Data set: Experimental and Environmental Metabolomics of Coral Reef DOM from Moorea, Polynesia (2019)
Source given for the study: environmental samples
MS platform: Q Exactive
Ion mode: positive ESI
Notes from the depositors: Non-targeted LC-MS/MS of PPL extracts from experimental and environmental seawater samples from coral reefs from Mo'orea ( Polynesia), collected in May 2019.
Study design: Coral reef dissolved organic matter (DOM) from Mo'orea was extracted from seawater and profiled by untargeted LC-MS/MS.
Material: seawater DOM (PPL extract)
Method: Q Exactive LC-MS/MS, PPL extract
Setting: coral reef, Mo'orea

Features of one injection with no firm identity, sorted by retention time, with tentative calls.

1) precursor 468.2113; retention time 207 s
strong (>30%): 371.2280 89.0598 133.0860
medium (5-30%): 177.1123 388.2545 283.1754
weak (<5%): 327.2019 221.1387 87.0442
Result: [M+NH4]+ of C16H34O12S; best candidate, uncertain: O=S(=O)(O)OCCOCCOCCOCCOCCOCCOCCOCCO. Class: Organic sulfuric acids and derivatives. (p = 0.54).
Chance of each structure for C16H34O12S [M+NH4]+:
- O=S(=O)(O)OCCOCCOCCOCCOCCOCCOCCOCCO: 54%
- other: 46%
Fragment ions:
- 371.2280: C16H35O9+ (H3NO3S lost)
- 327.2019: C14H31O8+
- 283.1754: C12H27O7+
- 177.1123: C8H17O4+
- 133.0860: C6H13O3+
- 89.0598: C4H9O2+

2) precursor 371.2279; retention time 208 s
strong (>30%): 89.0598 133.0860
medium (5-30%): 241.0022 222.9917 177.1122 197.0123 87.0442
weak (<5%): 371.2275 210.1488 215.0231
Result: Likely Octaethylene glycol, OCCOCCOCCOCCOCCOCCOCCOCCO (C16H34O9, [M+H]+). Class: Organooxygen compounds. (p = 0.90).
Chance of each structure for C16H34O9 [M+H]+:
- Octaethylene glycol, OCCOCCOCCOCCOCCOCCOCCOCCO: 90%
- other: 10%
Fragment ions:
- 371.2275: C16H35O9+ precursor
- 177.1122: C8H17O4+ from *CCOCCOCCOCCO
- 133.0860: C6H13O3+ from *CCOCCOCCO
- 89.0598: C4H9O2+ from *CCOCCO
- 87.0442: C4H7O2+

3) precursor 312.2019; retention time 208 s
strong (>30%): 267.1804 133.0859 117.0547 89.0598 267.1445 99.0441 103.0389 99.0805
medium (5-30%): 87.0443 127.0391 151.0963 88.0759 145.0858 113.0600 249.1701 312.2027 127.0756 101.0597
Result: Ion formula probably C13H30NO7+. (p = 0.83).
Fragment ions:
- 312.2027: C13H30NO7+ precursor
- 267.1804: C12H27O6+ (CH3NO lost)
- 267.1445: C11H23O7+ (C2H7N lost)
- 249.1701: C12H25O5+ (CH5NO2 lost)
- 151.0963: C6H15O4+
- 145.0858: C7H13O3+
- 133.0859: C6H13O3+
- 127.0756: C7H11O2+
- 127.0391: C6H7O3+
- 117.0547: C5H9O3+
- 113.0600: C6H9O2+
- 103.0389: C4H7O3+
- 101.0597: C5H9O2+
- 99.0805: C6H11O+
- 99.0441: C5H7O2+
- 89.0598: C4H9O2+
- 88.0759: C4H10NO+
- 87.0443: C4H7O2+

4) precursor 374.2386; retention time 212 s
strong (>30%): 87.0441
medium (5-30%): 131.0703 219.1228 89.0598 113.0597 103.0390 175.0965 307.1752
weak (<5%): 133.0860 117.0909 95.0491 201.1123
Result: Ion formula probably C15H36NO9+. (p = 0.66).
Chance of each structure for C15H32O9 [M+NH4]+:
- COC(O)COCCOCCOCCOCCOCCOCCO: 41%
- other: 59%
Fragment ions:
- 307.1752: C14H27O7+ (CH9NO2 lost)
- 175.0965: C8H15O4+
- 133.0860: C6H13O3+
- 131.0703: C6H11O3+
- 113.0597: C6H9O2+
- 103.0390: C4H7O3+
- 89.0598: C4H9O2+
- 87.0441: C4H7O2+

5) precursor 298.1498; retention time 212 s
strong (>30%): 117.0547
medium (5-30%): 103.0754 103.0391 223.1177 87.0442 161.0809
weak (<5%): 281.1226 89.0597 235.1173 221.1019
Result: [M+NH4]+ of C11H20O8; best candidate, uncertain: COC(=O)COCCOCCOCCOCC(=O)O. Class: Carboxylic acids and derivatives. (p = 0.57).
Chance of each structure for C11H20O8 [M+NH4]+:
- COC(=O)COCCOCCOCCOCC(=O)O: 57%
- other: 43%
Fragment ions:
- 281.1226: C11H21O8+ (NH3 lost)
- 223.1177: C9H19O6+ (C2H5NO2 lost)
- 161.0809: C7H13O4+
- 117.0547: C5H9O3+
- 103.0754: C5H11O2+
- 103.0391: C4H7O3+
- 87.0442: C4H7O2+

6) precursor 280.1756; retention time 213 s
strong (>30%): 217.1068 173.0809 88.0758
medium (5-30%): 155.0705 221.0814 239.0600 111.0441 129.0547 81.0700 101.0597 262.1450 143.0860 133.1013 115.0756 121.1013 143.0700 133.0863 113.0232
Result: Ion formula probably C12H26NO6+. A better scan would help confirm this. (p = 0.79).
Fragment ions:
- 217.1068: C10H17O5+ (C2H9NO lost)
- 143.0860: C11H11+
- 143.0700: C7H11O3+
- 133.1013: C10H13+
- 133.0863: C6H13O3+
- 129.0547: C6H9O3+
- 121.1013: C9H13+
- 115.0756: C6H11O2+
- 113.0232: C5H5O3+
- 111.0441: C6H7O2+
- 101.0597: C5H9O2+
- 81.0700: C6H9+

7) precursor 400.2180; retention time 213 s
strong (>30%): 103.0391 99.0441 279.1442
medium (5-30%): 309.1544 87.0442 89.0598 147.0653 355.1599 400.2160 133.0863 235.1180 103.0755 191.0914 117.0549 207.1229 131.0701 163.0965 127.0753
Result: Likely formula C16H30O10 ([M+NH4]+, ion C16H34NO10+). Class: Carboxylic acids and derivatives. (p = 0.89).
Chance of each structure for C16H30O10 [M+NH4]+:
- COC(=O)CCOCCOCCOCCOCCOCCOCC(=O)O: 14%
- CCOC(=O)COCCOCCOCCOCCOCCOCC(=O)O (in silico): 11%
- other: 75%
Fragment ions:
- 400.2160: C16H34NO10+ precursor
- 355.1599: C14H27O10+ (C2H7N lost)
- 309.1544: C13H25O8+ (C3H9NO2 lost)
- 279.1442: C12H23O7+
- 235.1180: C10H19O6+
- 207.1229: C9H19O5+
- 191.0914: C8H15O5+
- 163.0965: C7H15O4+
- 147.0653: C6H11O4+
- 133.0863: C6H13O3+
- 131.0701: C6H11O3+
- 127.0753: C7H11O2+
- 117.0549: C5H9O3+
- 103.0755: C5H11O2+
- 103.0391: C4H7O3+
- 99.0441: C5H7O2+
- 89.0598: C4H9O2+
- 87.0442: C4H7O2+

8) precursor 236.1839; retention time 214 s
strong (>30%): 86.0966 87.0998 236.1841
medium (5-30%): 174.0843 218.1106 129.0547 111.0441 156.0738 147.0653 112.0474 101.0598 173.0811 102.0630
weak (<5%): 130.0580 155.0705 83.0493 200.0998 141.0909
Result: The ion is C14H23N2O+. What was isolated is the M+1 isotope of that ion.

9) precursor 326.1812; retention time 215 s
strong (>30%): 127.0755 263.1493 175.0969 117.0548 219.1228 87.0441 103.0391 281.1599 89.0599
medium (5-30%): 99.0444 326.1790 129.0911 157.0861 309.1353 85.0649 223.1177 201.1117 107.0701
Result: Likely formula C13H24O8 ([M+NH4]+, ion C13H28NO8+). (p = 0.85).
Fragment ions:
- 326.1790: C13H28NO8+ precursor
- 281.1599: C12H25O7+ (CH3NO lost)
- 263.1493: C12H23O6+ (CH5NO2 lost)
- 223.1177: C9H19O6+
- 219.1228: C10H19O5+
- 201.1117: C10H17O4+
- 175.0969: C8H15O4+
- 157.0861: C8H13O3+
- 129.0911: C7H13O2+
- 127.0755: C7H11O2+
- 117.0548: C5H9O3+
- 107.0701: C4H11O3+
- 103.0391: C4H7O3+
- 99.0444: C5H7O2+
- 89.0599: C4H9O2+
- 87.0441: C4H7O2+
- 85.0649: C5H9O+

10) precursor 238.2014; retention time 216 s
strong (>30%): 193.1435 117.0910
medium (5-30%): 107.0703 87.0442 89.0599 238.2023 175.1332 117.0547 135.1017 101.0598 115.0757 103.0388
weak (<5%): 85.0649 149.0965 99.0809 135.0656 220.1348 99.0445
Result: Ion formula probably C11H28NO4+. Class: Organooxygen compounds. (p = 0.67).
Chance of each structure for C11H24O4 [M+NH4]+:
- 1-[1-(1-ethoxypropan-2-yloxy)propan-2-yloxy]propan-2-ol, CCOCC(C)OCC(C)OCC(C)O: 12%
- 3-[3-(3-ethoxypropoxy)propoxy]propan-1-ol, CCOCCCOCCCOCCCO: 5%
- other: 83%
Fragment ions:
- 238.2023: C11H28NO4+ precursor
- 193.1435: C9H21O4+ (C2H7N lost)
- 175.1332: C9H19O3+ (C2H9NO lost)
- 135.1017: C6H15O3+
- 117.0910: C6H13O2+
- 117.0547: C5H9O3+
- 115.0757: C6H11O2+
- 107.0703: C4H11O3+
- 103.0388: C4H7O3+
- 101.0598: C5H9O2+
- 99.0809: C6H11O+
- 89.0599: C4H9O2+
- 87.0442: C4H7O2+
- 85.0649: C5H9O+

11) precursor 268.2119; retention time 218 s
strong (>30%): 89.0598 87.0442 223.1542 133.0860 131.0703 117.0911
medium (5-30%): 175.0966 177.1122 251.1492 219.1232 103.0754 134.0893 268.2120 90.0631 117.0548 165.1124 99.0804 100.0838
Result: Likely formula C12H26O5 ([M+NH4]+, ion C12H30NO5+). (p = 0.84).
Fragment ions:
- 268.2120: C12H30NO5+ precursor
- 223.1542: C10H23O5+ (C2H7N lost)
- 165.1124: C7H17O4+
- 133.0860: C6H13O3+
- 131.0703: C6H11O3+
- 117.0911: C6H13O2+
- 117.0548: C5H9O3+
- 103.0754: C5H11O2+
- 99.0804: C6H11O+
- 89.0598: C4H9O2+
- 87.0442: C4H7O2+

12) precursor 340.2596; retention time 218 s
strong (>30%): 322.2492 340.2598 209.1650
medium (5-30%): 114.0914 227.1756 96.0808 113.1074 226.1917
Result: Likely O=C1CCCCCNC(=O)CCCCCNC(=O)CCCCCN1 (C18H33N3O3, [M+H]+). Class: Lactams. (p = 0.75).
Chance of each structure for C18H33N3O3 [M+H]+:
- O=C1CCCCCNC(=O)CCCCCNC(=O)CCCCCN1: 75%
- other: 25%
Fragment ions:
- 340.2598: C18H34N3O3+ precursor
- 322.2492: C18H32N3O2+ (H2O lost)
- 227.1756: C12H23N2O2+
- 226.1917: C12H24N3O+
- 209.1650: C12H21N2O+
- 114.0914: C6H12NO+
- 113.1074: C6H13N2+
- 96.0808: C6H10N+

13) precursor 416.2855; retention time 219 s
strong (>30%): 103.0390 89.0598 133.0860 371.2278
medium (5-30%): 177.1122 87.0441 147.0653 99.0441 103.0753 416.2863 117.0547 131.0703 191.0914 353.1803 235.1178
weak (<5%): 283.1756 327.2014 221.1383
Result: Likely formula C18H38O9 ([M+NH4]+, ion C18H42NO9+). Class: Organooxygen compounds. (p = 0.76).
Fragment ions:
- 416.2863: C18H42NO9+ precursor
- 371.2278: C16H35O9+ (C2H7N lost)
- 327.2014: C14H31O8+ (C4H11NO lost)
- 283.1756: C12H27O7+
- 221.1383: C10H21O5+
- 191.0914: C8H15O5+
- 177.1122: C8H17O4+
- 147.0653: C6H11O4+
- 133.0860: C6H13O3+
- 131.0703: C6H11O3+
- 117.0547: C5H9O3+
- 103.0753: C5H11O2+
- 103.0390: C4H7O3+
- 99.0441: C5H7O2+
- 89.0598: C4H9O2+
- 87.0441: C4H7O2+

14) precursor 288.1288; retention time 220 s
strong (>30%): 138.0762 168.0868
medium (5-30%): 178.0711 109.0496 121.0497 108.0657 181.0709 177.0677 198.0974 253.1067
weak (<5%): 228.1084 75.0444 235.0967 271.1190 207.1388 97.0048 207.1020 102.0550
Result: Precursor loses C6H12O6 to 108.0657. Candidate ion formulas, none certain: C9H22NO9+ (74% of fragment height). Assuming C9H22NO9+: assigned ions: 228.1084 C7H18NO7+, 198.0974 C6H16NO6+, 181.0709 C6H13O6+, 178.0711 C6H12NO5+, 168.0868 C5H14NO5+, 121.0497 C4H9O4+, 109.0496 C3H9O4+, 75.0444 C3H7O2+. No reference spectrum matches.

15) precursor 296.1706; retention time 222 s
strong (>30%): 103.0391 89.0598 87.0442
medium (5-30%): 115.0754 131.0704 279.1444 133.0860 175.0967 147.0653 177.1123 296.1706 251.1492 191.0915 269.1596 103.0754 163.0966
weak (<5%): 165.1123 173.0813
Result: [M+NH4]+ of C12H22O7; a weak lead is 1,4,7,10,13,16-hexaoxacyclooctadecan-2-one, O=C1COCCOCCOCCOCCOCCO1 or something close to it. (p = 0.51).
Chance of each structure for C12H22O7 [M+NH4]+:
- 1,4,7,10,13,16-hexaoxacyclooctadecan-2-one, O=C1COCCOCCOCCOCCOCCO1: 27%
- other: 73%
Fragment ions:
- 296.1706: C12H26NO7+ precursor
- 279.1444: C12H23O7+ (NH3 lost)
- 269.1596: C11H25O7+ (HCN lost)
- 251.1492: C11H23O6+ (CH3NO lost)
- 191.0915: C8H15O5+
- 177.1123: C8H17O4+
- 175.0967: C8H15O4+
- 163.0966: C7H15O4+
- 147.0653: C6H11O4+
- 133.0860: C6H13O3+
- 131.0704: C6H11O3+
- 115.0754: C6H11O2+
- 103.0754: C5H11O2+
- 103.0391: C4H7O3+
- 89.0598: C4H9O2+
- 87.0442: C4H7O2+
